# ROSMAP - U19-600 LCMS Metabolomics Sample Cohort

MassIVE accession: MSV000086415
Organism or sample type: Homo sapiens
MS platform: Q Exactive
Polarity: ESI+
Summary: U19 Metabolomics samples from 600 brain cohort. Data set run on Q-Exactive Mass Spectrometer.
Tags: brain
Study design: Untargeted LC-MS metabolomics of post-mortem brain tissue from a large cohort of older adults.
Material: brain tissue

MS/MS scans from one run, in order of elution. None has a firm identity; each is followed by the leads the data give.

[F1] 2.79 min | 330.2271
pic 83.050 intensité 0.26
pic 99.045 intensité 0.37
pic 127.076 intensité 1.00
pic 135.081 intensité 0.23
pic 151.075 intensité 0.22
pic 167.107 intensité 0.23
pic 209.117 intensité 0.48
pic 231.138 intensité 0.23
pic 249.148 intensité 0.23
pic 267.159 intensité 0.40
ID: Likely formula C17H28O5 ([M+NH4]+, ion C17H32NO5+). Confidence 0.74.
Assigned peaks: 83.050: C5H7O+ | 99.045: C5H7O2+ | 127.076: C7H11O2+ | 135.081: C9H11O+ | 151.075: C9H11O2+ | 167.107: C10H15O2+ | 231.138: C15H19O2+ loss of C2H13NO3 | 249.148: C15H21O3+ loss of C2H11NO2 | 267.159: C15H23O4+ loss of C2H9NO
Ranked candidates for C17H28O5 [M+NH4]+: Arteether, CCOC1OC2OC3(C)CCC4C(C)CCC(C1C)C24OO3 23% | none of these 77%

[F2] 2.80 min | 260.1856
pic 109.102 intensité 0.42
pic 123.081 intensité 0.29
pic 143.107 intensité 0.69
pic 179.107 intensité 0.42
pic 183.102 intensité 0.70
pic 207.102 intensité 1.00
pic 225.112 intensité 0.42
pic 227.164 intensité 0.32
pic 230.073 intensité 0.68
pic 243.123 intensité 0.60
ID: Likely formula C13H22O4 ([M+NH4]+, ion C13H26NO4+). Confidence 0.87.
Assigned peaks: 109.102: C8H13+ | 123.081: C8H11O+ | 143.107: C8H15O2+ | 179.107: C11H15O2+ loss of C2H11NO2 | 183.102: C10H15O3+ loss of C3H11NO

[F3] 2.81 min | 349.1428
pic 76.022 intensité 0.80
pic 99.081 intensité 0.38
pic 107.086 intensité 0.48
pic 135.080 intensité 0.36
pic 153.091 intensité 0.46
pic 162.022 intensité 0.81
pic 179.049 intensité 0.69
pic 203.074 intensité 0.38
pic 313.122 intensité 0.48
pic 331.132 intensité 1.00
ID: Likely formula C14H24N2O6S ([M+H]+, ion C14H25N2O6S+). Confidence 0.88.
Assigned peaks: 76.022: C2H6NS+ | 99.081: C6H11O+ | 107.086: C8H11+ | 135.080: C9H11O+ | 153.091: C9H13O2+ | 162.022: C5H8NO3S+ | 179.049: C5H11N2O3S+ | 203.074: C9H15O3S+ | 313.122: C14H21N2O4S+ loss of 2 H2O | 331.132: C14H23N2O5S+ loss of H2O
Ranked candidates for C14H24N2O6S [M+H]+: CCCCCC(=O)C(CC(=O)O)SCC(N)C(=O)NCC(=O)O (in silico) 10% | none of these 90%
